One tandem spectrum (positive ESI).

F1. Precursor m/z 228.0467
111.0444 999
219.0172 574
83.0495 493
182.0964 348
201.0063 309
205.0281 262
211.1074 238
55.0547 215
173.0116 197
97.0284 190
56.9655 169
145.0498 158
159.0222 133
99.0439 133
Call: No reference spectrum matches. No confident formula. Low-mass fragments fit 145.0498 C6H9O4+, 99.0439 C5H7O2+, 97.0284 C5H5O2+. Eluted at 0.3 min.

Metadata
The study covers: Botrytis cinerea, Bacillus subtilis
Instrument: Q Exactive HF
Method: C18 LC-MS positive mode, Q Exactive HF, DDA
Dataset: Botrytis-Bacillus - Interaction
Accession: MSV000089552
